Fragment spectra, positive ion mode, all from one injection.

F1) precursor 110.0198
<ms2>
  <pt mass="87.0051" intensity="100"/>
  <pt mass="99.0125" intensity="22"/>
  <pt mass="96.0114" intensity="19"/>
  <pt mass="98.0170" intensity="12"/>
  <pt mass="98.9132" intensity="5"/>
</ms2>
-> Probably not a sample metabolite as such: magnesium adduct ion, MgC2H4N3O+. A better scan would help confirm this. Estimated probability 0.90. Retention 117 s.

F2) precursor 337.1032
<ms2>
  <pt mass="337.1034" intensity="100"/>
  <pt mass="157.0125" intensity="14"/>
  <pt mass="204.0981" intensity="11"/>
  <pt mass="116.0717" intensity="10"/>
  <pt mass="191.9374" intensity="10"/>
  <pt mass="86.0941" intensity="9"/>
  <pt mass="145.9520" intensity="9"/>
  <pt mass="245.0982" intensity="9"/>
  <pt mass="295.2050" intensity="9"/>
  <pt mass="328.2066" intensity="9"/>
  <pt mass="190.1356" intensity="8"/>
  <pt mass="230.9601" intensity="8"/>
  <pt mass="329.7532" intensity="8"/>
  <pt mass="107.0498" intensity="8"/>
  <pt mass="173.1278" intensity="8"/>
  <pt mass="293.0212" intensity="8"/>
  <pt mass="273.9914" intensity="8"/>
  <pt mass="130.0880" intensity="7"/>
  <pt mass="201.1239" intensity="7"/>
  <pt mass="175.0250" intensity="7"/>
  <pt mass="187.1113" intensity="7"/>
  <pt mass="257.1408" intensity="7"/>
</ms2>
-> Not annotated. Retention 118 s.

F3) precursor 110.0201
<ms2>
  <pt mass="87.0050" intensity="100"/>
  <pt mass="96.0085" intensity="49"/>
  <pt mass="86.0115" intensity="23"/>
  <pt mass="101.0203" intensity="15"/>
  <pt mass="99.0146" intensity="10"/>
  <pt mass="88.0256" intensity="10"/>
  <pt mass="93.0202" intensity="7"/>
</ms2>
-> Probably not a sample metabolite as such: magnesium adduct ion, MgC2H4N3O+. A better scan would help confirm this. Estimated probability 0.90. Retention 122 s.

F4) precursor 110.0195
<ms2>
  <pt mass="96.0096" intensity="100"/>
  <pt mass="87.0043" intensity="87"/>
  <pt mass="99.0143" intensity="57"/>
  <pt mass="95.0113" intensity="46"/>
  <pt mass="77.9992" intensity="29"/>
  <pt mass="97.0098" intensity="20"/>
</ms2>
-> Probably not a sample metabolite as such: magnesium adduct ion, MgC2H7O2Na+. Estimated probability 0.81. Retention 123 s.

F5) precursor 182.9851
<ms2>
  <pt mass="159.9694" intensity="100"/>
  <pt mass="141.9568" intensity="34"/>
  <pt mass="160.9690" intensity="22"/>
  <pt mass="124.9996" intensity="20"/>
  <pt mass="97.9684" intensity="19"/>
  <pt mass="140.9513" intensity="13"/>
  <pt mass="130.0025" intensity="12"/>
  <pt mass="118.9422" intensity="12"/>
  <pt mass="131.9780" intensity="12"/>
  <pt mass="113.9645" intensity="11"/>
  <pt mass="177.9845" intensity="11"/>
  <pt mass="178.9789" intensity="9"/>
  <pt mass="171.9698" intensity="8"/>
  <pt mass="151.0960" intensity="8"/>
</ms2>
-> Reads as inorganic or metal-containing ion. Estimated probability 0.80. Retention 129 s.

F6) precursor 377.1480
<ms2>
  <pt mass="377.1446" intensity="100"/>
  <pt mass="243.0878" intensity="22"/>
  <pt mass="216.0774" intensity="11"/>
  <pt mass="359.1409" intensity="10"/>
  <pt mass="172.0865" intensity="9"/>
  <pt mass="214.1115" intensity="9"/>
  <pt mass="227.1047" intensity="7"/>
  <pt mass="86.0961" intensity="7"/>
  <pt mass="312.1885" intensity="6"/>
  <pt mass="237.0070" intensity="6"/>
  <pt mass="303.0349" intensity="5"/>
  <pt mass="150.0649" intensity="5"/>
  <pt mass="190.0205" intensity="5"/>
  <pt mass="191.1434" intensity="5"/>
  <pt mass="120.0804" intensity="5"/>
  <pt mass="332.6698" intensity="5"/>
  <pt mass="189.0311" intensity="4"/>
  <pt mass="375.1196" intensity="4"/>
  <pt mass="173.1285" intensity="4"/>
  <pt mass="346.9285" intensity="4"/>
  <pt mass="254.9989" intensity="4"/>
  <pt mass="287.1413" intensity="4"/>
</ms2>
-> By mass alone: 173.1285 C8H17N2O2+, 172.0865 C10H10N3+, 120.0804 C8H10N+, 86.0961 C5H12N+. Retention 130 s.

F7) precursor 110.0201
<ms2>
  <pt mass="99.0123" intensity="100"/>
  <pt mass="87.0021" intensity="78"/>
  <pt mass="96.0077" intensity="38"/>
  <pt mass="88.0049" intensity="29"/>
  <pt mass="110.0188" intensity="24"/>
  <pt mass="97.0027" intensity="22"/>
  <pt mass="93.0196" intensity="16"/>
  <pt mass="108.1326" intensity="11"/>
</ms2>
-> Probably not a sample metabolite as such: magnesium adduct ion, MgC2H4N3O+. A better scan would help confirm this. Estimated probability 0.90. Retention 130 s.

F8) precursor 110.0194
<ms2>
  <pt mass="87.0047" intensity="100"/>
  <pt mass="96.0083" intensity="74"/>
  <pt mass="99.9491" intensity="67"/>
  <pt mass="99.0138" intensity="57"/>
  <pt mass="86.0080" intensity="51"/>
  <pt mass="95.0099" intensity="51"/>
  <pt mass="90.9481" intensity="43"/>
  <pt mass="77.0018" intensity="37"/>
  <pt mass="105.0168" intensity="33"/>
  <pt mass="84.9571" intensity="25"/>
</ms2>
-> Probably not a sample metabolite as such: magnesium adduct ion, MgC2H7O2Na+. A better scan would help confirm this. Estimated probability 0.80. Retention 131 s.

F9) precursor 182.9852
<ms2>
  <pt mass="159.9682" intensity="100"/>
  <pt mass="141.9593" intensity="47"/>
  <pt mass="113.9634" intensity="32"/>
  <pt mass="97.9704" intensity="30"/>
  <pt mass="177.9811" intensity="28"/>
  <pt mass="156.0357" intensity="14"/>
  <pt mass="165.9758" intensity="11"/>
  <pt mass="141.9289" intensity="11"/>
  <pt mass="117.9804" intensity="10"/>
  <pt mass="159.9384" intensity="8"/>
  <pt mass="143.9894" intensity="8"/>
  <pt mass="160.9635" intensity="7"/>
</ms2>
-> Reads as inorganic or metal-containing ion. Estimated probability 0.80. Retention 132 s.

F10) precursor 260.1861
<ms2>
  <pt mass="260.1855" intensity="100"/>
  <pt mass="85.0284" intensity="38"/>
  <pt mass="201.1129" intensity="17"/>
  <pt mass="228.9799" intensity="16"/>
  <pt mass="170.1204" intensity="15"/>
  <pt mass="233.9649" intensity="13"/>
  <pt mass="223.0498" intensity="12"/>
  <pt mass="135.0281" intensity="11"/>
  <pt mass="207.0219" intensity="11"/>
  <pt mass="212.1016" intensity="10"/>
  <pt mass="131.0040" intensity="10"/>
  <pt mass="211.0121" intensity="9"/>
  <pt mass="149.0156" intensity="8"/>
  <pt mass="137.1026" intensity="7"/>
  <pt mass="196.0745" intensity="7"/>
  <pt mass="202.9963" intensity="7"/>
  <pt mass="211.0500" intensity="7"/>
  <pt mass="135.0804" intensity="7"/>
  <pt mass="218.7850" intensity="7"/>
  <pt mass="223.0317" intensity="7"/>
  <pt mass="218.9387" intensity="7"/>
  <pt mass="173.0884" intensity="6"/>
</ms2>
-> Best ion formula, uncertain: C13H26NO4+. Retention 143 s.

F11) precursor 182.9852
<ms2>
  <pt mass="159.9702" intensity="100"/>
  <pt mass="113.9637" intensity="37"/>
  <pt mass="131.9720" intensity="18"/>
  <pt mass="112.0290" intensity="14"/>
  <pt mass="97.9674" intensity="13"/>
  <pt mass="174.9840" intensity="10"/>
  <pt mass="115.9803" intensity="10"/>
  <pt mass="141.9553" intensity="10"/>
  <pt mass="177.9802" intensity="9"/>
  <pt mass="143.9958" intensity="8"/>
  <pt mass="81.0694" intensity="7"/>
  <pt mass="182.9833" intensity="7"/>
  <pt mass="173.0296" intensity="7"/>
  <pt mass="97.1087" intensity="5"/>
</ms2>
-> Reads as inorganic or metal-containing ion. Estimated probability 0.80. Retention 143 s.

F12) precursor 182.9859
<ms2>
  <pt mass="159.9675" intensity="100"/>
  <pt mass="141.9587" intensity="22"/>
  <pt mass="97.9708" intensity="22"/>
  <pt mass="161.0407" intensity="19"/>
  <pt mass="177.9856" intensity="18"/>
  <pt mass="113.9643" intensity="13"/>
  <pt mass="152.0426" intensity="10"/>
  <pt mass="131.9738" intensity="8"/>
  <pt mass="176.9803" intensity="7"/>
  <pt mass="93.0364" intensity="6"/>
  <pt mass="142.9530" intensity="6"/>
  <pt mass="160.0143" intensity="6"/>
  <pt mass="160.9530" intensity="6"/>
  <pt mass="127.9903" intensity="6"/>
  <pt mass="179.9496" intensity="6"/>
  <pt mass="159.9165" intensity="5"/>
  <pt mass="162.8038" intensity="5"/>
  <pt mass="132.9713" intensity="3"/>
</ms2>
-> Reads as inorganic or metal-containing ion. Estimated probability 0.80. Retention 149 s.

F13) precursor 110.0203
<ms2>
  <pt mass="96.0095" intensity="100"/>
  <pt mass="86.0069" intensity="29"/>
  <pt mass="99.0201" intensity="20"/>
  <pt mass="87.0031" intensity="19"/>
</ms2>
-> Probably not a sample metabolite as such: magnesium adduct ion, MgC2H4N3O+. A better scan would help confirm this. Estimated probability 0.90. Retention 154 s.

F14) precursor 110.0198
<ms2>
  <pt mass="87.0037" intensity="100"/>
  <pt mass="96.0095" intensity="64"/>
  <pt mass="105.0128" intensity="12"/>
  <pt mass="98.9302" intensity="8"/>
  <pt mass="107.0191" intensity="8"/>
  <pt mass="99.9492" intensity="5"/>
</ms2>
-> Probably not a sample metabolite as such: magnesium adduct ion, MgC2H7O2Na+. A better scan would help confirm this. Estimated probability 0.79. Retention 159 s.

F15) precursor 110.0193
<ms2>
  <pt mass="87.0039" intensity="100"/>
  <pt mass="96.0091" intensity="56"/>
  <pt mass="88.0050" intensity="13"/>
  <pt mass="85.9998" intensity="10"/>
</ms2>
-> Probably not a sample metabolite as such: magnesium adduct ion, MgC2H7O2Na+. A better scan would help confirm this. Estimated probability 0.80. Retention 160 s.

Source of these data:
Species: Mus musculus
MS platform: maXis
Treatment: poly I:C, Streptococcus
Material: fetal intestine
Title: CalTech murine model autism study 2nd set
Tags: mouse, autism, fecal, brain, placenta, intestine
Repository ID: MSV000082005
